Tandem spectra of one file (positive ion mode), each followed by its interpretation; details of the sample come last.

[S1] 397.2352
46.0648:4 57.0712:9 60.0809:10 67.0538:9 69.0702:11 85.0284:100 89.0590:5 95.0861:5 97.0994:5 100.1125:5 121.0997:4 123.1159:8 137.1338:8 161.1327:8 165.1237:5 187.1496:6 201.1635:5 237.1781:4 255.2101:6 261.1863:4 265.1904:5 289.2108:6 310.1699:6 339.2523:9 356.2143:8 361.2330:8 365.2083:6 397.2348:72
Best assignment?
By mass alone: 161.1327 C12H17+, 100.1125 C6H14N+, 89.0590 C4H9O2+, 85.0284 C4H5O2+, 69.0702 C5H9+, 67.0538 C5H7+, 60.0809 C3H10N+.

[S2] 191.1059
41.0393:19[C3H5+] 43.0549:58[C3H7+] 55.0540:10[C4H7+] 57.0701:7[C4H9+] 67.0547:11[C5H7+] 68.0576:4 79.0549:15[C6H7+] 81.0690:8[C6H9+] 83.0850:6[C6H11+] 91.0527:13 92.0569:11 93.0692:14[C7H9+ (loss of C5H6O2)] 95.0836:9 97.9675:5 103.0544:53[C8H7+ (loss of C4H8O2)] 105.0694:10[C8H9+ (loss of C4H6O2)] 117.0682:7 121.0984:14 131.0485:100[C9H7O+ (loss of C3H8O)] 135.1167:8[C10H15+ (loss of C2O2)] 143.0808:3 145.0604:5 147.0776:4 149.0585:72[C9H9O2+ (loss of C3H6)] 158.0721:5 162.0460:5 176.0754:5 191.1056:51[C12H15O2+ (precursor)]
Identity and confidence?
Ion C12H15O2+, likely [M+H]+ of C12H14O2; structure open.

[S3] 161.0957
44.0497:12 52.9400:6 58.0660:6 59.9303:100 67.0542:17[C5H7+ (loss of C6H6O)] 77.0374:10[C6H5+ (loss of C5H8O)] 79.0538:38[C6H7+ (loss of C5H6O)] 81.0717:8 86.9548:10 91.0546:43[C7H7+ (loss of C4H6O)] 93.0342:7[C6H5O+ (loss of C5H8)] 93.0710:5 95.0473:8 97.9393:7 100.9566:27 103.0515:8 105.0699:56[C8H9+ (loss of C3H4O)] 114.9560:6 115.0538:32[C9H7+ (loss of C2H6O)] 117.0685:25[C9H9+ (loss of C2H4O)] 119.0849:32[C9H11+ (loss of C2H2O)] 127.0528:13[C10H7+ (loss of CH6O)] 128.0590:11 131.0067:8 131.0827:9 133.1016:10[C10H13+ (loss of CO)] 142.0766:5 161.0939:6[C11H13O+ (precursor)]
Best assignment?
Ion formula probably C11H13O+.

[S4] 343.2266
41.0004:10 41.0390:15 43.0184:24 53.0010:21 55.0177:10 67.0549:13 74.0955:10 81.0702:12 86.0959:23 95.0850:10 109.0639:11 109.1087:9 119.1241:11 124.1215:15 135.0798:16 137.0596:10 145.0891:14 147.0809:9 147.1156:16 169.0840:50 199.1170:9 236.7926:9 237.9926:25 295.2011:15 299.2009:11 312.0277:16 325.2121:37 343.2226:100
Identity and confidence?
By mass alone: 95.0850 C7H11+, 86.0959 C5H12N+, 81.0702 C6H9+, 74.0955 C4H12N+, 67.0549 C5H7+, 55.0177 C3H3O+, 43.0184 C2H3O+, 41.0390 C3H5+.

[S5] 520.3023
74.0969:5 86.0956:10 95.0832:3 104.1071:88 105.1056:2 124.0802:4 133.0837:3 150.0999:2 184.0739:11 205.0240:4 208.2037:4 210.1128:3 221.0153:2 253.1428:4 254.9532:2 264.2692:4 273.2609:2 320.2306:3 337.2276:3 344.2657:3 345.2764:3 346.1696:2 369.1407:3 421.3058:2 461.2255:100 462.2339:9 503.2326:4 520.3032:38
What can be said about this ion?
By mass alone: 104.1071 C5H14NO+, 86.0956 C5H12N+. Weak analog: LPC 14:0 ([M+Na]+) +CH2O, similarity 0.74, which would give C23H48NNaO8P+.

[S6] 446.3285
55.0551:6[C4H7+] 60.0810:24[C3H10N+] 62.0609:4[C2H8NO+] 67.0547:4[C5H7+] 79.0550:10[C6H7+] 81.0689:13[C6H9+] 85.0281:38[C4H5O2+] 90.0536:4[C3H8NO2+] 95.0825:5 100.1102:4 107.0857:14[C8H11+] 109.1001:7[C8H13+] 119.0862:4[C9H11+] 131.0867:5 136.1200:7 144.1013:13[C7H14NO2+] 145.1003:10[C11H13+] 147.1162:6[C11H15+] 149.1258:4 151.0731:5 243.2055:4 254.1950:4 272.2055:7 291.1965:6[C18H27O3+] 339.2652:5[C24H35O+] 411.2585:4 428.3109:4 446.3264:100[C27H44NO4+ (precursor)]
What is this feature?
Ion formula probably C27H44NO4+.

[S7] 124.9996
44.9961:3 45.0340:82[C2H5O+ (loss of HPO3)] 45.0592:2 53.0031:8 55.0173:3 55.0534:2 79.0545:3 80.9739:62[H2O3P+ (loss of C2H4O)] 81.0060:3 91.0515:1 96.0437:7 98.9614:7 98.9838:100[H4O4P+ (loss of C2H2)] 125.0005:6[C2H6O4P+ (precursor)]
Annotation?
Ion C2H6O4P+, likely [M+H]+ of C2H5O4P; structure open.
Ranked candidates: O=P1(O)OCCO1 as [M+H]+ 0.39; 2-Hydroxyethyl phosphate, O=P(O)(O)OCCO as [M+H-H2O]+ 0.08; other 0.53

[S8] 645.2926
105.1113:4 253.0950:5[C15H13N2O2+] 253.1278:5 295.1042:58[C12H15N4O5+] 296.1049:11 297.1231:5[C17H17N2O3+] 301.1534:11[C17H21N2O3+] 315.1338:9[C17H19N2O4+] 316.2363:5[C19H30N3O+] 341.1865:4 415.3474:5 451.2832:4 462.2010:23[C26H28N3O5+] 469.2816:13 478.1964:5 490.2897:4 492.2083:4 494.2274:71[C27H32N3O6+] 495.2261:13 508.3818:4 522.2189:5[C28H32N3O7+] 537.2502:12 538.2210:5 581.2358:100[C33H33N4O6+ (loss of C2H8O2)] 582.2427:14 599.2441:8[C33H35N4O7+ (loss of C2H6O)] 613.2637:32[C34H37N4O7+ (loss of CH4O)] 614.2539:6
What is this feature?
Ion formula probably C35H41N4O8+.

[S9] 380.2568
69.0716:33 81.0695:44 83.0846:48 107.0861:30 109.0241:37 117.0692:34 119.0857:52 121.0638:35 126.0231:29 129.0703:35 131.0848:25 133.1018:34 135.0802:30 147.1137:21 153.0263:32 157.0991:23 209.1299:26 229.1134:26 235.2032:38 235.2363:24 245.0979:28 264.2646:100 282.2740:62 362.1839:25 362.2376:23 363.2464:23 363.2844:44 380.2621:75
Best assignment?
By mass alone: 133.1018 C10H13+, 129.0703 C10H9+, 119.0857 C9H11+, 117.0692 C9H9+, 107.0861 C8H11+, 83.0846 C6H11+, 81.0695 C6H9+.

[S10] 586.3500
72.0431:4 73.0649:4[C4H9O+] 104.1068:86[C5H14NO+] 105.0688:2 125.0008:5[C2H6O4P+] 177.1242:4 184.0719:82[C5H15NO4P+] 185.0737:6 199.0198:9 224.0940:3 245.0581:5 298.1263:8 299.1297:5 300.1389:4[C21H18NO+] 301.1442:3 302.1376:5 392.3115:3 412.2556:3 465.2269:3 490.2697:5[C27H41NO5P+ (loss of C3H12O3)] 510.1347:3 524.2346:3 533.3646:2 550.3312:6[C30H49NO6P+ (loss of 2 H2O)] 568.3375:100[C30H51NO7P+ (loss of H2O)] 569.3417:18 569.4186:3 586.3469:5[C30H53NO8P+ (precursor)]
What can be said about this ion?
Ion C30H53NO8P+, likely [M+H]+ of C30H52NO8P; structure open. Likely class: Glycerophospholipids.

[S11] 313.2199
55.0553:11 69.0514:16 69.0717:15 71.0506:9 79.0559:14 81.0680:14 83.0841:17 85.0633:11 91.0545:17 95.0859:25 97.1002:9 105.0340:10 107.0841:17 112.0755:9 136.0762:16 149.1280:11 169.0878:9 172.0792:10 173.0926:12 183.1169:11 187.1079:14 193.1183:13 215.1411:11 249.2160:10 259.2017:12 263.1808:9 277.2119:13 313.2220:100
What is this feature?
By mass alone: 97.1002 C7H13+, 95.0859 C7H11+, 91.0545 C7H7+, 83.0841 C6H11+, 55.0553 C4H7+.

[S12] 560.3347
45.0345:15[C2H5O+] 80.0546:4 86.0960:10[C5H12N+] 87.0456:4 89.0597:10 102.0682:9 104.1069:100[C5H14NO+] 105.1091:3 131.0695:5[C6H11O3+] 147.0805:4[C10H11O+] 155.0954:5 179.9949:3 184.0721:95[C5H15NO4P+] 207.1131:4[C9H20O3P+] 240.0983:4[C8H19NO5P+] 265.1562:3 348.1492:4 361.0626:5 370.2579:4 376.2159:4 385.2711:4 409.2831:3 469.1269:6 501.2543:49 502.2614:7 542.3243:14[C28H49NO7P+ (loss of H2O)] 543.3205:3 560.3331:58[C28H51NO8P+ (precursor)]
Which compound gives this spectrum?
Tentatively the lipid PC 20:3 (C28H50NO8P, [M+H]+).

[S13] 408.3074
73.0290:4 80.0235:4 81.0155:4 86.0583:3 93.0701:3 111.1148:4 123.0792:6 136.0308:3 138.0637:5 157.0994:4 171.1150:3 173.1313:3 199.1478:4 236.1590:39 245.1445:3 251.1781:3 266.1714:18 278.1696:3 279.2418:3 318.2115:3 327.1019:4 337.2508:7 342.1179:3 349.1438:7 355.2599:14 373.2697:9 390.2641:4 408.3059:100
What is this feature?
Precursor loses H2O + NH3 to 373.2697. By mass alone: 93.0701 C7H9+, 80.0235 C3H2N3+, 73.0290 C3H5O2+.

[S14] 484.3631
44.0501:5 79.0537:4 95.0883:5 97.1004:5[C7H13+] 100.1115:7 104.1077:6 107.0828:4 119.0824:4 146.0072:4 149.1328:5[C11H17+] 171.1130:4 175.1460:5 189.1659:4 197.1170:4[C11H17O3+] 213.1585:4 227.1774:4 253.1896:4 272.8690:4 285.1815:5 291.2564:4 307.2547:4 367.2951:5 368.2957:4 381.2768:4 413.3037:100[C27H41O3+ (loss of H9NO3)] 414.3058:15 431.3146:50[C27H43O4+ (loss of 2 H2O + NH3)] 432.3178:6
Which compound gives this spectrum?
Ion C27H50NO6+, likely [M+NH4]+ of C27H46O6; structure open.
Ranked candidates for C27H46O6 [M+NH4]+: CC(CCC(O)C(C)C(=O)O)C1CCC2C3C(O)CC4CC(O)CCC4(C)C3CC(O)C12C 0.04; CCC1C(O)C2C(CC(O)C3(C)C(C(C)CC(CO)C(=O)O)CCC23)C2(C)CCC(O)CC12 0.04; CC(CC(O)CC(C)C1CCC2C3C(O)CC4CC(O)CCC4(C)C3CC(O)C12C)C(=O)O 0.04; other 0.88

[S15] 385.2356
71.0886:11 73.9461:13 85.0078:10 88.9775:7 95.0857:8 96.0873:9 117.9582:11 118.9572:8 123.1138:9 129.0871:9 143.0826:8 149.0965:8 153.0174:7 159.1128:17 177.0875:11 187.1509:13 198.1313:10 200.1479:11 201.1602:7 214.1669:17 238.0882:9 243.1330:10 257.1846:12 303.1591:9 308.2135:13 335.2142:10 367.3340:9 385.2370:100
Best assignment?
Ion formula probably C24H33O4+. This spectrum alone may not be enough to confirm it.

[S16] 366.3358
55.0548:7[C4H7+] 57.0702:5[C4H9+] 60.0812:3 67.0543:12[C5H7+] 69.0705:12[C5H9+] 79.0543:2 81.0699:16[C6H9+] 83.0488:3 83.0853:7[C6H11+] 84.0903:2 85.0282:34[C4H5O2+] 86.0317:7 93.0703:4 95.0856:19[C7H11+] 105.0714:2 109.1006:13[C8H13+] 135.1172:3 138.0532:2 149.1314:4 151.1474:3 168.0607:2 181.1210:2 209.1297:2 231.1346:2 307.2618:100[C20H35O2+ (loss of C3H9N)] 308.2643:4 325.1453:5 366.3343:32[C23H44NO2+ (precursor)]
What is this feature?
Tentatively the lipid FA 18:2 ester of choline (C23H44NO2, [M]+).

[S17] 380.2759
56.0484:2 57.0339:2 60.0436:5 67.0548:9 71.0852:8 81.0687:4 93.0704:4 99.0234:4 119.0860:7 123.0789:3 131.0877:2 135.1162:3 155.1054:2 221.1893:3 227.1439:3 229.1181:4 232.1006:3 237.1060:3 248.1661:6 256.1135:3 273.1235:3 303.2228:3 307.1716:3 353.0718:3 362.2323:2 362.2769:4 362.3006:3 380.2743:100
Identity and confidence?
By mass alone: 135.1162 C10H15+, 119.0860 C9H11+, 93.0704 C7H9+, 71.0852 C5H11+, 67.0548 C5H7+, 60.0436 C2H6NO+, 57.0339 C3H5O+, 56.0484 C3H6N+. Tentative formulas, best first: C22H38NO4+ 0.14.

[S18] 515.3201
71.0738:7 86.0959:11[C5H12N+] 90.0360:7 102.0893:12 104.1066:100[C5H14NO+] 105.1101:26 106.0848:13 109.0991:9 118.0846:7 146.9799:13 149.1279:9[C6H17N2O2+] 155.1034:7 184.0668:7 184.1117:9[C13H14N+] 214.9864:9 250.1869:9[C9H24N5O3+] 263.1589:6 284.2064:11[C13H26N5O2+] 340.1911:13 343.1868:15[C16H27N2O6+] 454.2448:12 455.2135:18 456.2174:76 456.6513:6 457.2223:7 471.3383:9 483.2821:7 497.3137:9
What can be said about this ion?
Ion formula probably C23H43N6O7+. This spectrum alone may not be enough to confirm it.

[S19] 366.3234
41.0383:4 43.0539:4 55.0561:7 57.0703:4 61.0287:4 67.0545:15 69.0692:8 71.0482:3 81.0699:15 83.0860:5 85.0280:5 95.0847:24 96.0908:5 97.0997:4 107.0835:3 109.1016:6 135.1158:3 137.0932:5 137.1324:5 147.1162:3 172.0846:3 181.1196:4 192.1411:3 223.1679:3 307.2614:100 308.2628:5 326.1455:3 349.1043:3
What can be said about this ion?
By mass alone: 109.1016 C8H13+, 83.0860 C6H11+, 81.0699 C6H9+, 69.0692 C5H9+, 67.0545 C5H7+.

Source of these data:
Organism: Homo sapiens
MS platform: 6545 Q-TOF LC/MS
Project: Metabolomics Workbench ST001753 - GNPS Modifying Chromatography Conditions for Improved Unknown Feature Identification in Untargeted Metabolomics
